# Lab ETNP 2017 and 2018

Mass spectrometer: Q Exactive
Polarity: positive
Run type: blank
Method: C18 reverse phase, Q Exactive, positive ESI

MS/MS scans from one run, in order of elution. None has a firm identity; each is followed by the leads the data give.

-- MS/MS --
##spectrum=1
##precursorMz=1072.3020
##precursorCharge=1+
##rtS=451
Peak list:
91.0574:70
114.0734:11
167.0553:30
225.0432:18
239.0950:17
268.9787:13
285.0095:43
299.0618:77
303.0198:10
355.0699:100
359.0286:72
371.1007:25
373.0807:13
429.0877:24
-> Reads as siloxane background ion.

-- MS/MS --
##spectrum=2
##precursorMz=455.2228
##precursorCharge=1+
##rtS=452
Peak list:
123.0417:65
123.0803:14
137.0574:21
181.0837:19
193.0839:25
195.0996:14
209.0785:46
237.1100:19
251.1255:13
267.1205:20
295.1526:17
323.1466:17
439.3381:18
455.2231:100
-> Likely formula C21H36O9 ([M+Na]+, ion C21H36NaO9+).
Assigned peaks: 123.0417: C5H8NaO2+; 137.0574: C6H10NaO2+; 181.0837: C8H14NaO3+; 193.0839: C9H14NaO3+; 195.0996: C9H16NaO3+; 209.0785: C9H14NaO4+; 237.1100: C11H18NaO4+; 251.1255: C12H20NaO4+; 267.1205: C12H20NaO5+; 295.1526: C14H24NaO5+; 323.1466: C15H24NaO6+; 455.2231: C21H36NaO9+ precursor

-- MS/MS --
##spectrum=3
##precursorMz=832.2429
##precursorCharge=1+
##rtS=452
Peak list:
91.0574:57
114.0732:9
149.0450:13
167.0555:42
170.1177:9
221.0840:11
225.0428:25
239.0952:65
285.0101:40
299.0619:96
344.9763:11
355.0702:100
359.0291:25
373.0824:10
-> Reads as siloxane background ion.

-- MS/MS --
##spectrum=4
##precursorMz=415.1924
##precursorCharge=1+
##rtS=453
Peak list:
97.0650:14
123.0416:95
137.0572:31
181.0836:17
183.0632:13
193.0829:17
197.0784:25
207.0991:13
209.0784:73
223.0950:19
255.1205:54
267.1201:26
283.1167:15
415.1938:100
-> Tentative composition C18H32NaO9+. This ion alone may not settle the call.
Assigned peaks: 97.0650: C6H9O+; 123.0416: C5H8NaO2+; 137.0572: C6H10NaO2+; 181.0836: C8H14NaO3+; 183.0632: C7H12NaO4+; 193.0829: C9H14NaO3+; 197.0784: C8H14NaO4+; 207.0991: C10H16NaO3+; 209.0784: C9H14NaO4+; 223.0950: C10H16NaO4+; 255.1205: C11H20NaO5+; 267.1201: C12H20NaO5+; 415.1938: C18H32NaO9+ precursor

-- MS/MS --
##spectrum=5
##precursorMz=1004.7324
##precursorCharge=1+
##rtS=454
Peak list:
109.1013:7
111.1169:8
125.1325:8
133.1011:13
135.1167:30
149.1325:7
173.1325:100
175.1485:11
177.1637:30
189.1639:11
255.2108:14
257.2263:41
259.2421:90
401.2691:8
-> Tentative composition C65H98NO7+.
Assigned peaks: 109.1013: C8H13+; 111.1169: C8H15+; 125.1325: C9H17+; 133.1011: C10H13+; 135.1167: C10H15+; 149.1325: C11H17+; 173.1325: C13H17+; 175.1485: C13H19+; 177.1637: C13H21+; 189.1639: C14H21+; 255.2108: C19H27+; 257.2263: C19H29+; 259.2421: C19H31+; 401.2691: C25H37O4+

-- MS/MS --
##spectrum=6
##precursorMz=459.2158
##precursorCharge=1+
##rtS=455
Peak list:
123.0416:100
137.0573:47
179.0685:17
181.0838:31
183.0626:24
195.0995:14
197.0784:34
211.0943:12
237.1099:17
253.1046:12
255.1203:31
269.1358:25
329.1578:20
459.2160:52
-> Probably not a sample metabolite as such: magnesium adduct ion, MgC16H38N3O8Cl+.

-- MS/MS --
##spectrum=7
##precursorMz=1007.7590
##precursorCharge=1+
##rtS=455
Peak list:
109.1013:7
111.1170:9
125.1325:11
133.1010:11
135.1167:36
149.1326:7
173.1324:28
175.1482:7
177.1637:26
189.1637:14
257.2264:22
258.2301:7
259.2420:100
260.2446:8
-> Low-mass fragments fit 173.1324 C13H17+, 149.1326 C11H17+, 135.1167 C10H15+, 133.1010 C10H13+, 125.1325 C9H17+, 111.1170 C8H15+, 109.1013 C8H13+. Formula: undetermined. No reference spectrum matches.

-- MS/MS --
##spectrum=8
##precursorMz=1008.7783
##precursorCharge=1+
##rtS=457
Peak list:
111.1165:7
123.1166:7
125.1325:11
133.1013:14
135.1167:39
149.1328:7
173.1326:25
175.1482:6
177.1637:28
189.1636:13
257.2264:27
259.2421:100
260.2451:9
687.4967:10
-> Low-mass fragments fit 173.1326 C13H17+, 149.1328 C11H17+, 135.1167 C10H15+, 133.1013 C10H13+, 125.1325 C9H17+, 123.1166 C9H15+, 111.1165 C8H15+. Formula: undetermined. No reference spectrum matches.

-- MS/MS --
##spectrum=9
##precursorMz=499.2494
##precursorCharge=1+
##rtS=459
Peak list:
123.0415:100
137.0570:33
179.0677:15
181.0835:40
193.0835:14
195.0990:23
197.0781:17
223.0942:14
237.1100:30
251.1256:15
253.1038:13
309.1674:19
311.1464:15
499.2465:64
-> Formula: undetermined. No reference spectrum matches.

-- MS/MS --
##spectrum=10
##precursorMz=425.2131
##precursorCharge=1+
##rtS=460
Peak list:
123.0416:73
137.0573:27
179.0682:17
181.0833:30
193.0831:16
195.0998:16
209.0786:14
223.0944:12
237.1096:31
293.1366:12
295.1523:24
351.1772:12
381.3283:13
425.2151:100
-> Likely formula C20H34O8 ([M+Na]+, ion C20H34NaO8+).
Assigned peaks: 123.0416: C5H8NaO2+; 137.0573: C6H10NaO2+; 179.0682: C8H12NaO3+; 181.0833: C8H14NaO3+; 193.0831: C9H14NaO3+; 195.0998: C9H16NaO3+; 209.0786: C9H14NaO4+; 223.0944: C10H16NaO4+; 237.1096: C11H18NaO4+; 293.1366: C14H22NaO5+; 295.1523: C14H24NaO5+; 351.1772: C17H28NaO6+ (C3H6O2 lost); 425.2151: C20H34NaO8+ precursor

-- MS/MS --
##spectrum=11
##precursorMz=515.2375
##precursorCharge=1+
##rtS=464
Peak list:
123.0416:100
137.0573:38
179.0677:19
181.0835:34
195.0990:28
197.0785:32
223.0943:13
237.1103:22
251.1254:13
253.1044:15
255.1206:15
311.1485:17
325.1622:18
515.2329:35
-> Formula: undetermined. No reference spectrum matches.

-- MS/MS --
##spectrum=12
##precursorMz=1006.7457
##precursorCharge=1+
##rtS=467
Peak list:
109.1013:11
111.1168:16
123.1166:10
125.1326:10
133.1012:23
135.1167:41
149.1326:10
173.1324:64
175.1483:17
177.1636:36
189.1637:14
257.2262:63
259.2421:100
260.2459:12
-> Low-mass fragments fit 173.1324 C13H17+, 149.1326 C11H17+, 135.1167 C10H15+, 133.1012 C10H13+, 125.1326 C9H17+, 123.1166 C9H15+, 111.1168 C8H15+, 109.1013 C8H13+. Formula: undetermined. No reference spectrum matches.

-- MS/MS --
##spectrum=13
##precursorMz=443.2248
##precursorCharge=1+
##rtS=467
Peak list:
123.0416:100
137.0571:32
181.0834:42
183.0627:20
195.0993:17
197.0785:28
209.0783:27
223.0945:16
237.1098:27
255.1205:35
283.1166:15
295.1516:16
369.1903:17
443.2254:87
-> Likely formula C20H36O9 ([M+Na]+, ion C20H36NaO9+).
Assigned peaks: 123.0416: C5H8NaO2+; 137.0571: C6H10NaO2+; 181.0834: C8H14NaO3+; 183.0627: C7H12NaO4+; 195.0993: C9H16NaO3+; 197.0785: C8H14NaO4+; 209.0783: C9H14NaO4+; 223.0945: C10H16NaO4+; 237.1098: C11H18NaO4+; 255.1205: C11H20NaO5+; 295.1516: C14H24NaO5+; 369.1903: C19H29O7+ (CH7NaO2 lost); 443.2254: C20H36NaO9+ precursor

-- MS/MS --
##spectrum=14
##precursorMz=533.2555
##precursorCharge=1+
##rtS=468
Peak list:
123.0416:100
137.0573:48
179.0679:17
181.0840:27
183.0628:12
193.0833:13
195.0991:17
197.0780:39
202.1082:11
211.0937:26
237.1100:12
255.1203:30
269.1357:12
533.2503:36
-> Formula: undetermined. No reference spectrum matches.

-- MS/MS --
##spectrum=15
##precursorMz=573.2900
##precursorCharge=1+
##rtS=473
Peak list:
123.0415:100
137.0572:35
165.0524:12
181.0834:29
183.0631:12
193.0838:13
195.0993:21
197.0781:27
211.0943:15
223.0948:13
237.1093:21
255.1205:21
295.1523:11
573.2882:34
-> Candidate ion formulas, none certain: C27H42N4NaO8+ (score 0.09, explains 100%). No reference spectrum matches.

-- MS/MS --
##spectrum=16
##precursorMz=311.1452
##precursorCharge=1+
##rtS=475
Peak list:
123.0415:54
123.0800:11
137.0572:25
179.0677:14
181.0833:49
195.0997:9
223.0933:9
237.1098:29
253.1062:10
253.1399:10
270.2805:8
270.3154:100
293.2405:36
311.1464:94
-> Tentative composition C14H24NaO6+.
Assigned peaks: 123.0415: C5H8NaO2+; 137.0572: C6H10NaO2+; 179.0677: C8H12NaO3+; 181.0833: C8H14NaO3+; 195.0997: C9H16NaO3+; 223.0933: C10H16NaO4+ (C4H8O2 lost); 237.1098: C11H18NaO4+ (C3H6O2 lost); 311.1464: C14H24NaO6+ precursor

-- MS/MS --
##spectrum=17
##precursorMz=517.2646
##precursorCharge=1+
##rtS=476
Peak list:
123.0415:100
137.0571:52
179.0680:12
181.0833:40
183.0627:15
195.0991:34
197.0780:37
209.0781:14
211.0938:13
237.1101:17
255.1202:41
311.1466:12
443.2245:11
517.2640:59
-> Formula: undetermined. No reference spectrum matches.

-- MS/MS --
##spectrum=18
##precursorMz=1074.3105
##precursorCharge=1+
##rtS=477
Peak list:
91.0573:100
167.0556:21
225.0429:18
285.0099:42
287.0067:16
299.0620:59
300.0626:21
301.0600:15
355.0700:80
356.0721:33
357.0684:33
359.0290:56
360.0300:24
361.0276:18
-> Reads as siloxane background ion.

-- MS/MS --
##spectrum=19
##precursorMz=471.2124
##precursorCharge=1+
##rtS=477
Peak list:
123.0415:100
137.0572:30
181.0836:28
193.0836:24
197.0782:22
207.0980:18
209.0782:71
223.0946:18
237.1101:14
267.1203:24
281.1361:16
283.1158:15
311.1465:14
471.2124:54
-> Candidate ion formulas, none certain: C21H37NaO8P+ (score 0.09, explains 95%). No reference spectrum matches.

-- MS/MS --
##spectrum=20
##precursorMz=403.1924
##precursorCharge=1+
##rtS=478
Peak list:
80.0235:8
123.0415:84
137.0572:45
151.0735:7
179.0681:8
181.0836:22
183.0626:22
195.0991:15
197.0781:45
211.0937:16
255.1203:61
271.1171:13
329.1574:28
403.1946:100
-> Tentative composition C17H32NaO9+.
Assigned peaks: 123.0415: C5H8NaO2+; 137.0572: C6H10NaO2+; 151.0735: C7H12NaO2+; 179.0681: C8H12NaO3+; 181.0836: C8H14NaO3+; 183.0626: C7H12NaO4+; 195.0991: C9H16NaO3+; 197.0781: C8H14NaO4+; 211.0937: C9H16NaO4+; 255.1203: C11H20NaO5+; 329.1574: C14H26NaO7+ (C3H6O2 lost); 403.1946: C17H32NaO9+ precursor

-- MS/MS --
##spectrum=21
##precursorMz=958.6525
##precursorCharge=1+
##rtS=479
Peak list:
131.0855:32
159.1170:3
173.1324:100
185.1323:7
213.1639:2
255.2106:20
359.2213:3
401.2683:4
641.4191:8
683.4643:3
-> Tentative composition C62H88NO7+.
Assigned peaks: 131.0855: C10H11+; 173.1324: C13H17+; 185.1323: C14H17+; 255.2106: C19H27+; 641.4191: C42H57O5+
Ranked candidates for C62H84O7 [M+NH4]+: CC(C)c1ccc2c(c1)CCC1C(C)(C(=O)OCC(CO)(COC(=O)C3(C)CCCC4(C)c5ccccc5CCC34)COC(=O)C3(C)CCCC4(C)c5ccc(C(C)C)cc5CCC34)CCCC21C (in silico) (13%); none of these (87%)

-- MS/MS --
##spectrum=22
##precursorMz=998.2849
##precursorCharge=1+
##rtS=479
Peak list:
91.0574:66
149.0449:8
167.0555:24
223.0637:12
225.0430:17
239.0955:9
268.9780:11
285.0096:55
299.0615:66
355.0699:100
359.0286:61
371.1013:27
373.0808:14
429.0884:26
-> Reads as siloxane background ion.

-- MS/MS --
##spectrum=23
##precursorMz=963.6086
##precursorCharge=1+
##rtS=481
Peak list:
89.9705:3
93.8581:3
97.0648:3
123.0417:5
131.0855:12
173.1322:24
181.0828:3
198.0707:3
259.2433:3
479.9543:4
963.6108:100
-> Low-mass fragments fit 173.1322 C13H17+, 131.0855 C10H11+, 97.0648 C6H9O+. Formula: undetermined. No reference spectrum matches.

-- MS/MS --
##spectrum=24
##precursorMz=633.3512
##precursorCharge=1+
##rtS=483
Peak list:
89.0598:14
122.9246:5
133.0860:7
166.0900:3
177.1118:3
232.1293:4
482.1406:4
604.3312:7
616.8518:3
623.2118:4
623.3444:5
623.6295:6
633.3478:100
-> Low-mass fragments fit 133.0860 C6H13O3+, 89.0598 C4H9O2+. Formula: undetermined. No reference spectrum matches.

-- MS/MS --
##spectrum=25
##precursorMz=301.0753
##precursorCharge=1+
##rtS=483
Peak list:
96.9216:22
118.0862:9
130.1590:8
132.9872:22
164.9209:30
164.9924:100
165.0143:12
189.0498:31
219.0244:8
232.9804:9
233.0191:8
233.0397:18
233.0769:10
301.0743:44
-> Formula: undetermined. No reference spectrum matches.

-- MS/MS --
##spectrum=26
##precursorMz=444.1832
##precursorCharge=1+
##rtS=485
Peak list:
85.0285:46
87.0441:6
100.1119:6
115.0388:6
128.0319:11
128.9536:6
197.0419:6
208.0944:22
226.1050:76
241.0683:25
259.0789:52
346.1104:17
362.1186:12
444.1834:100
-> Likely formula C18H31NO10 ([M+Na]+, ion C18H31NNaO10+).
Assigned peaks: 85.0285: C4H5O2+; 87.0441: C4H7O2+; 100.1119: C6H14N+; 115.0388: C5H7O3+; 128.0319: C3H7NNaO3+; 197.0419: C7H10NaO5+; 208.0944: C9H15NNaO3+; 226.1050: C9H17NNaO4+; 241.0683: C9H14NaO6+; 259.0789: C9H16NaO7+; 346.1104: C12H21NNaO9+ (C6H10O lost); 444.1834: C18H31NNaO10+ precursor

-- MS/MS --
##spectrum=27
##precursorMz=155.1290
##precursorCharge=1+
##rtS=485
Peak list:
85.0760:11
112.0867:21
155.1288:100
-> Tentatively 1,3,6,8-tetrazatricyclo[4.3.1.13,8]undecane, C1CN2CN3CN1CN(C2)C3 or a related isomer (C7H14N4, [M+H]+).
Assigned peaks: 85.0760: C4H9N2+ (C3H6N2 lost); 112.0867: C5H10N3+ (C2H5N lost); 155.1288: C7H15N4+ precursor
Ranked candidates: 1,3,6,8-tetrazatricyclo[4.3.1.13,8]undecane, C1CN2CN3CN1CN(C2)C3 as [M+H]+ (39%); 2-methyl-1,3,5,7-tetrazatricyclo[3.3.1.13,7]decane, CC1N2CN3CN(C2)CN1C3 as [M+H]+ (8%); 1-methyl-3,5,7-triaza-1-azoniatricyclo[3.3.1.13,7]decane, C[N+]12CN3CN(CN(C3)C1)C2 as [M]+ (5%); none of these (48%)

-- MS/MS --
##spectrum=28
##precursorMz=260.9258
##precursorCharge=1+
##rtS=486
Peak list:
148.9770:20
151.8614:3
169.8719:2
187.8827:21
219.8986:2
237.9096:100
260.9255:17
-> Reads as inorganic or metal-containing ion.

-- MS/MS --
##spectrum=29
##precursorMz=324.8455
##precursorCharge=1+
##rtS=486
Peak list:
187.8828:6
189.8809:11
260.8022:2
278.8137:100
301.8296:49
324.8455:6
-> Reads as inorganic or metal-containing ion.
